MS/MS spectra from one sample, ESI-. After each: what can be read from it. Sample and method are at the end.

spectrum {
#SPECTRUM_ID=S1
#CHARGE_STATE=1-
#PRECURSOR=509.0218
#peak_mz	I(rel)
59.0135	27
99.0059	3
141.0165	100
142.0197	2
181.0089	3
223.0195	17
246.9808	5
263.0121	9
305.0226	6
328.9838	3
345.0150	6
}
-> Likely salt cluster ion: C12H19O13Na6-. Confidence 0.65. Retention time: 7.5 min. Energy setting: 35.

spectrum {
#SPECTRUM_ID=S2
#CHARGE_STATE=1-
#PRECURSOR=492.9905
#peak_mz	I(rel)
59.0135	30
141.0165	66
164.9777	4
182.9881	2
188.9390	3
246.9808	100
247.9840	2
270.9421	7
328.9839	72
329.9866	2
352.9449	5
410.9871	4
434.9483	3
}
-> Likely inorganic or metal-containing ion. Confidence 0.80. Retention time: 7.5 min. Energy setting: 35.

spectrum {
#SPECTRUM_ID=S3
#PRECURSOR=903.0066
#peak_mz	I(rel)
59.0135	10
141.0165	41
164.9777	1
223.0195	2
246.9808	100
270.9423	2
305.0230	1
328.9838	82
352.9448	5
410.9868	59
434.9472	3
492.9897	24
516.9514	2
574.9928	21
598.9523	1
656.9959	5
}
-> Likely salt cluster ion: C20H33O24Na9K-. Confidence 0.76. Retention time: 7.5 min. Energy setting: 35.

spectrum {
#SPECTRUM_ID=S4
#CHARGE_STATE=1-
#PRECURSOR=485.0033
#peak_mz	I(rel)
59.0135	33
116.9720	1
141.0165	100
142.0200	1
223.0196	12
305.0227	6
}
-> Likely salt cluster ion: C12H18O12Na4K-. Confidence 0.81. Retention time: 7.5 min. Energy setting: 35.

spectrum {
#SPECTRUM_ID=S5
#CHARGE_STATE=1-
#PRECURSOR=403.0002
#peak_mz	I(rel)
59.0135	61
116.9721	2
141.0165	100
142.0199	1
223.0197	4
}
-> Likely salt cluster ion: C8H15O12PNa3-. Confidence 0.97. Retention time: 7.5 min. Energy setting: 35.

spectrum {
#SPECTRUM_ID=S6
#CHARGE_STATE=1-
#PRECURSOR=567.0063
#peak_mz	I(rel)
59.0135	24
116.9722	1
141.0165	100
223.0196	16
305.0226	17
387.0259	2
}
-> Likely salt cluster ion: C12H21O16PNa5-. Confidence 0.65. Retention time: 7.5 min. Energy setting: 35.

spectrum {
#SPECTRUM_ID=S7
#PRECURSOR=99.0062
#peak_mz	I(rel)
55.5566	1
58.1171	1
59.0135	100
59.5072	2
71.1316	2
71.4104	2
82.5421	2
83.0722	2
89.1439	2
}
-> Likely salt cluster ion: C2H4O3Na-. This scan alone may not settle the call. Confidence 0.95. Retention time: 7.5 min. Energy setting: 35.

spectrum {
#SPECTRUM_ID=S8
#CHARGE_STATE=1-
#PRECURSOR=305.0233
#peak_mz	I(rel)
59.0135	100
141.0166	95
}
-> Likely salt cluster ion: C8H12O8Na3-. Confidence 0.97. Retention time: 7.5 min. Energy setting: 35.

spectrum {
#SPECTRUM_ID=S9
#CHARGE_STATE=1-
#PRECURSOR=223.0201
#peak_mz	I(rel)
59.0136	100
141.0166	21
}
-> Likely salt cluster ion: C6H9O6Na2-. Confidence 0.97. Retention time: 7.5 min. Energy setting: 35.

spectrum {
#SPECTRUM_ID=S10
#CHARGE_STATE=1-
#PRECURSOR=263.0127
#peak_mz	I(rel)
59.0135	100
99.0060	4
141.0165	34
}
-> Likely salt cluster ion: C6H10O7Na3-. Confidence 0.97. Retention time: 7.5 min. Energy setting: 35.

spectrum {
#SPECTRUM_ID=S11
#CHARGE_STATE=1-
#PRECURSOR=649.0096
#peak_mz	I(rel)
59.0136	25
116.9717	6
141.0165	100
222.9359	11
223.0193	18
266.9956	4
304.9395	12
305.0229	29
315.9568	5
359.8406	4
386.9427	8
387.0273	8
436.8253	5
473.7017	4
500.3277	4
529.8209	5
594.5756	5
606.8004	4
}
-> Likely salt cluster ion: C14H24O18PNa6-. Confidence 0.87. Retention time: 7.5 min. Energy setting: 35.

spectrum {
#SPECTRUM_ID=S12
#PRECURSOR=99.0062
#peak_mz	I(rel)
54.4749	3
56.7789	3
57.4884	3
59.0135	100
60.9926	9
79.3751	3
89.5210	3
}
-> Likely salt cluster ion: C2H4O3Na-. This scan alone may not settle the call. Confidence 0.95. Retention time: 7.6 min. Energy setting: 35.

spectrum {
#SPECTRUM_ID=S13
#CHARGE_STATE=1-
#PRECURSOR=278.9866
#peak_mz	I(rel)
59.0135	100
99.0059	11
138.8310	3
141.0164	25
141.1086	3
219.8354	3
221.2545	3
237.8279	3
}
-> Likely salt cluster ion: C4H10O9PNa2-. Confidence 0.97. Retention time: 7.6 min. Energy setting: 35.

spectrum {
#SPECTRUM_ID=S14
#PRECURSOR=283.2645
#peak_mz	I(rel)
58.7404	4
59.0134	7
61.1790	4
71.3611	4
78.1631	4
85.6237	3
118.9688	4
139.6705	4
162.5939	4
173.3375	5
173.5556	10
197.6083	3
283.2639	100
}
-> Ion formula C18H35O2-; adduct and structure open. This scan alone may not settle the call. Retention time: 7.6 min. Energy setting: 35.

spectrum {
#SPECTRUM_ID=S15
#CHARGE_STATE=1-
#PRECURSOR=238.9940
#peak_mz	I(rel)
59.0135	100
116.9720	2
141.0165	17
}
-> Likely salt cluster ion: C4H9O8PNa-. Confidence 0.97. Retention time: 7.6 min. Energy setting: 35.

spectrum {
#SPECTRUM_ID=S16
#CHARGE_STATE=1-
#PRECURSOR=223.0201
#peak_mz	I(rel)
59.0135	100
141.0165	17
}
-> Likely salt cluster ion: C6H9O6Na2-. Confidence 0.97. Retention time: 7.6 min. Energy setting: 35.

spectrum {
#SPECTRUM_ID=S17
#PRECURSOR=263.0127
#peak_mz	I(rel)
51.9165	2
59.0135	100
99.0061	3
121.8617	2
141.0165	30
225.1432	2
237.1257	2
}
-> Likely salt cluster ion: C6H10O7Na3-. Confidence 0.97. The spectrum may be mixed. Retention time: 7.6 min. Energy setting: 35.

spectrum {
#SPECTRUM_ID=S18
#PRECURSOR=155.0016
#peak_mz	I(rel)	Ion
59.0135	100	C2H3O2- (loss of CH4O3S)
76.9695	2
78.9587	1
94.9801	1
}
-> Ion formula probably C3H7O5S-. This spectrum alone may not be enough to confirm it. Confidence 0.79. Retention time: 7.6 min. Energy setting: 35.
Ranked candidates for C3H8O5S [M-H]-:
- 45% LLQ, O=S(=O)(O)CC(O)CO
- 3% 2,2-dihydroxypropane-1-sulfonic acid, CC(O)(O)CS(=O)(=O)O
- 52% other

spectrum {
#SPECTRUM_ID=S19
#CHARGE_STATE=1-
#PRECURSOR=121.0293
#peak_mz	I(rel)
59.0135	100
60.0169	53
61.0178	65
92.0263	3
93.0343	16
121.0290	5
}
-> Ion C7H5O2-, likely [M-H]- of C7H6O2; structure open. Much of the strong signal is not assigned to this ion. Retention time: 7.6 min. Energy setting: 35.

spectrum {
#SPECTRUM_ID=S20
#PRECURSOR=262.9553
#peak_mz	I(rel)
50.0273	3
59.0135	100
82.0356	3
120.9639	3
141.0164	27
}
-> Likely salt cluster ion: C4H4O6ClF3Na-. Confidence 0.97. Retention time: 7.6 min. Energy setting: 35.

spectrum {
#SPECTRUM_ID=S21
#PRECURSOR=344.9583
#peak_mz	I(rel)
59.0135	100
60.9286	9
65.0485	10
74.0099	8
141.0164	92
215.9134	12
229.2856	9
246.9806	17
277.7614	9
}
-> Neutral losses: H3PO4 to 246.9806. Retention time: 7.7 min. Energy setting: 35.

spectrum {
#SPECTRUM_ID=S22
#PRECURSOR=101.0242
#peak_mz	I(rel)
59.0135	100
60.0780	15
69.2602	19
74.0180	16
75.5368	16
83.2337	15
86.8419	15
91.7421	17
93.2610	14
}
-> Ion formula C4H5O3-; adduct and structure open. This scan alone may not settle the call. Much of the strong signal is not assigned to this ion. The spectrum may be mixed. Retention time: 7.7 min. Energy setting: 35.

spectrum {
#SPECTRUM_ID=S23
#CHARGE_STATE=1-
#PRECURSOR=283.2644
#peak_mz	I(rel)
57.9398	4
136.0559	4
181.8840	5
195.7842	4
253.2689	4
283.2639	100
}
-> Ion formula C18H35O2-; adduct and structure open. This scan alone may not settle the call. Retention time: 7.7 min. Energy setting: 35.

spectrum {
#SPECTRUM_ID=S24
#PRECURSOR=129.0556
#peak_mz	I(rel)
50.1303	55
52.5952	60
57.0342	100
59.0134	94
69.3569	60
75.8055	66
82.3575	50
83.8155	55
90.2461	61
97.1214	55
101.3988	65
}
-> Ion formula C6H9O3-; adduct and structure open. This scan alone may not settle the call. Much of the strong signal is not assigned to this ion. Retention time: 7.7 min. Energy setting: 35.

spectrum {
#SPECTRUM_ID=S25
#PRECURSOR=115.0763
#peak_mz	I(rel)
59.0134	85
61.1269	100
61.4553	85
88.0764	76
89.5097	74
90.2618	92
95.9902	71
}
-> Ion formula probably C6H11O2-. Much of the strong signal is not assigned to this ion. The spectrum may be mixed. Retention time: 7.7 min. Energy setting: 35.

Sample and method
Organism or sample type: Vibrio cholerae
Acquired on: Thermo Fusion Orbitrap
Material: bacterial cells
Method: hilic neg
Strain: N16961 background
Data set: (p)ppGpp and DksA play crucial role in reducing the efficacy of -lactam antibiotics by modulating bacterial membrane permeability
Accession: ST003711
